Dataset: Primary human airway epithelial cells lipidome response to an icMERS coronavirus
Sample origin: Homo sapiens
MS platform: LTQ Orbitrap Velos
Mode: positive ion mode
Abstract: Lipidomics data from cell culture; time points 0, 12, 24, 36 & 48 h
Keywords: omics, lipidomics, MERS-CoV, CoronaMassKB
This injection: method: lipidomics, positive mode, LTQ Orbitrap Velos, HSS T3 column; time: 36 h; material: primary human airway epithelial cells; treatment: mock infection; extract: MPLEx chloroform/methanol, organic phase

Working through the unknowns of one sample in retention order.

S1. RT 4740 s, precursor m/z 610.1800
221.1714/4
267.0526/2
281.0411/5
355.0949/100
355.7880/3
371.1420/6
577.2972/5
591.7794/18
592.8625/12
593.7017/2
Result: Reads as siloxane background ion. A better scan would help confirm this.

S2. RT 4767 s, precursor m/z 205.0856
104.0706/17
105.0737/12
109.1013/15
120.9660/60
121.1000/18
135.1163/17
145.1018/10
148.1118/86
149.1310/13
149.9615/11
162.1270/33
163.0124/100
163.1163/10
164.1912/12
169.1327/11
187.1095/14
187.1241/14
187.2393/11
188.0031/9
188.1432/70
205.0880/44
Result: Fragments with one fitting formula: 109.1013 C8H13+. No confident formula. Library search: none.

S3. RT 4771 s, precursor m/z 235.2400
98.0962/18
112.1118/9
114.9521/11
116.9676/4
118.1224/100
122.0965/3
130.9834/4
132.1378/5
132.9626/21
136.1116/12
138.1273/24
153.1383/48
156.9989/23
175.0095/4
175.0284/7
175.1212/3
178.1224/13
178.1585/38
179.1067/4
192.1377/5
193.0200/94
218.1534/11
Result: Possibly a dimer of the ion at 118.1224. No confident formula. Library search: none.

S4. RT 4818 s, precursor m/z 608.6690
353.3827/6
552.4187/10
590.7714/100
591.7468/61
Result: Ion formula probably C41H86NO+.

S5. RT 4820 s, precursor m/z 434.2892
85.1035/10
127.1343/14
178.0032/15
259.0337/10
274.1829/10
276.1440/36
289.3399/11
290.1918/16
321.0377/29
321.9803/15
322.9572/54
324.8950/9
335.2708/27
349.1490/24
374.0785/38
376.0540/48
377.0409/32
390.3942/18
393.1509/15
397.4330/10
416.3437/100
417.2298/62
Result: Ion formula probably C25H40NO5+. Much of the strong signal is not assigned to this ion.

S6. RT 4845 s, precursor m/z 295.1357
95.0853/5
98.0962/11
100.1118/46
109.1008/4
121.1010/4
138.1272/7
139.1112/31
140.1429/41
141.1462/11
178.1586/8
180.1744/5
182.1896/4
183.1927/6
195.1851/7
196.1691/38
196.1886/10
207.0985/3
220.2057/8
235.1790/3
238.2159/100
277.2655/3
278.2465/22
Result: Fragments with one fitting formula: 100.1118 C6H14N+, 98.0962 C6H12N+. No confident formula. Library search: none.

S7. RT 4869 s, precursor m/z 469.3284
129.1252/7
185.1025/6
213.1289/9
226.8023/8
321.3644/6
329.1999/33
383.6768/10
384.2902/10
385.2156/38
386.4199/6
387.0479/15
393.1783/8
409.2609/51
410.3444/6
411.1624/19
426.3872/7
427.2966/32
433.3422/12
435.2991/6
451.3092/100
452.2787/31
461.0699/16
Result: Ion formula probably C28H46NaO4+. This ion alone may not settle the call.

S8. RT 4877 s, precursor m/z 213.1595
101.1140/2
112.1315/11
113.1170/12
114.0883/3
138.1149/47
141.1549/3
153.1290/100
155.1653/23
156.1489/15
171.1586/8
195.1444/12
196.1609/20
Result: Ion formula probably C11H21N2O2+. Much of the strong signal is not assigned to this ion.

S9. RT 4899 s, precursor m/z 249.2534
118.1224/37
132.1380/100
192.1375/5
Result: Fragments with one fitting formula: 132.1380 C7H18NO+, 118.1224 C6H16NO+. No confident formula. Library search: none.

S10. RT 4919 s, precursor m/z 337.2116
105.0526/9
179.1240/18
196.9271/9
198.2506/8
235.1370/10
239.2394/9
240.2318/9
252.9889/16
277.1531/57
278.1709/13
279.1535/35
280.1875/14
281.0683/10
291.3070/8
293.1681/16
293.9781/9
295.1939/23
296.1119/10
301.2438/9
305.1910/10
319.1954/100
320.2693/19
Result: Ion formula probably C18H29N2O4+. Much of the strong signal is not assigned to this ion.

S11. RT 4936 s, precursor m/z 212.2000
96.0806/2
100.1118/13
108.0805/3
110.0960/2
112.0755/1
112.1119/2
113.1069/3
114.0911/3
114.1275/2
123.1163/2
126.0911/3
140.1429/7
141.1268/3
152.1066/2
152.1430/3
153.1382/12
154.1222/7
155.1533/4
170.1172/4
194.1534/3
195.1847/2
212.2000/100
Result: Ion formula probably C13H26NO+.
Peak formulas, by exact mass: 212.2000 C13H26NO+ (precursor) | 154.1222 C9H16NO+ (loss of C4H10) | 152.1430 C10H18N+ (loss of C3H8O) | 141.1268 C9H17O+ (loss of C4H9N) | 140.1429 C9H18N+ (loss of C4H8O) | 126.0911 C7H12NO+ (loss of C6H14) | 123.1163 C9H15+ (loss of C4H11NO) | 114.1275 C7H16N+ (loss of C6H10O) | 114.0911 C6H12NO+ (loss of C7H14) | 112.1119 C7H14N+ | 112.0755 C6H10NO+ | 110.0960 C7H12N+ | 108.0805 C7H10N+ | 100.1118 C6H14N+ | 96.0806 C6H10N+

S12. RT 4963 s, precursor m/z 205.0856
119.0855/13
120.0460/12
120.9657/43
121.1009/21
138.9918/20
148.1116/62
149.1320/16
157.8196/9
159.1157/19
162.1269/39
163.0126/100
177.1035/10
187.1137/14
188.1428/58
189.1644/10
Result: Mass differences fit C3H2O3 to 119.0855. Fragments with one fitting formula: 119.0855 C9H11+. No confident formula. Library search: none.

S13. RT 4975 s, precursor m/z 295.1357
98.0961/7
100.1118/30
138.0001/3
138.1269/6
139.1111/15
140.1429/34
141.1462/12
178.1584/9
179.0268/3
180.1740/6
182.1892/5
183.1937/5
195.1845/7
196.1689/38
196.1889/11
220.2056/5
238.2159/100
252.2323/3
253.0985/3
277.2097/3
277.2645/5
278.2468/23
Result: Fragments with one fitting formula: 100.1118 C6H14N+, 98.0961 C6H12N+. No confident formula. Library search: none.

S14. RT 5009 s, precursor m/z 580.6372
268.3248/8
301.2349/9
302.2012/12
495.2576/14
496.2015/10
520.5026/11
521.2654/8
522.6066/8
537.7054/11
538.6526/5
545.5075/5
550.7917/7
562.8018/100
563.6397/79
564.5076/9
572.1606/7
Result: Reads as inorganic or metal-containing ion.

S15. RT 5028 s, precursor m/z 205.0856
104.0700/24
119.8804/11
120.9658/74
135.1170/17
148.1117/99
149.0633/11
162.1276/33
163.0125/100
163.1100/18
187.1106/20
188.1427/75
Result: No confident formula. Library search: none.

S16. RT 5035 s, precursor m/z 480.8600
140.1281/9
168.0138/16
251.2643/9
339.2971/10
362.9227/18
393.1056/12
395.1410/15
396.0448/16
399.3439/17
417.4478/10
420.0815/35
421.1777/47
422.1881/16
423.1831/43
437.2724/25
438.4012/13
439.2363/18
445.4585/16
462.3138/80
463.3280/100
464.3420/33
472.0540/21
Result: Reads as inorganic or metal-containing ion. A better scan would help confirm this.

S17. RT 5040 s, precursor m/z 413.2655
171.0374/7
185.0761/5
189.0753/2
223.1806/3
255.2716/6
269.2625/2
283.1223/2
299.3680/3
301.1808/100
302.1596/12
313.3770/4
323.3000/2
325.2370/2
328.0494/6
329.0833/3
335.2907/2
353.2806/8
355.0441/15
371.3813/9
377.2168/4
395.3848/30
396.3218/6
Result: Ion formula probably C24H38NaO4+. Class: Phenol esters.
Peak formulas, by exact mass: 301.1808 C19H25O3+

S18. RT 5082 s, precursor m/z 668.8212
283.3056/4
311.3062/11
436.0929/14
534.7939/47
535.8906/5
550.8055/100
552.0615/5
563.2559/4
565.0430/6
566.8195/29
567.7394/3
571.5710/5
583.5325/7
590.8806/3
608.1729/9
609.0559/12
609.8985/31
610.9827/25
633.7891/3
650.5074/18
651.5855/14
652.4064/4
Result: Reads as inorganic or metal-containing ion.

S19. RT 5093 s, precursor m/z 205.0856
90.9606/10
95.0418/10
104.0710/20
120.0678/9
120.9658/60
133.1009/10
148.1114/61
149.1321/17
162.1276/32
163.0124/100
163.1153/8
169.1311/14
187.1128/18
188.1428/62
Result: Fragments with one fitting formula: 133.1009 C10H13+. No confident formula. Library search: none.

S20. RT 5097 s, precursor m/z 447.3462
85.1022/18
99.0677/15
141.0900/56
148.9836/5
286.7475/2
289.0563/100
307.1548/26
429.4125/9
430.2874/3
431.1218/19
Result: Ion formula probably C28H47O4+. Much of the strong signal is not assigned to this ion.

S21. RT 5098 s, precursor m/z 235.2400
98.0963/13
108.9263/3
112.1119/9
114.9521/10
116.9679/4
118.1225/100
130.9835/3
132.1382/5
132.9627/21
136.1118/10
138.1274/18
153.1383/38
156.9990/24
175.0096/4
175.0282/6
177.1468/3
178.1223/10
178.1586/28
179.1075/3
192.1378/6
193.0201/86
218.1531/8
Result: Possibly a dimer of the ion at 118.1225. No confident formula. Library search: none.

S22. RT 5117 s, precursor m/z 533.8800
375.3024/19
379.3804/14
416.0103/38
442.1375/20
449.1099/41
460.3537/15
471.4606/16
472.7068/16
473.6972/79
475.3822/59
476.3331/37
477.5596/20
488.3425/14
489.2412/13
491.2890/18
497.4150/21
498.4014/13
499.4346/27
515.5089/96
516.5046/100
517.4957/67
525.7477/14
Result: Reads as inorganic or metal-containing ion. A better scan would help confirm this.
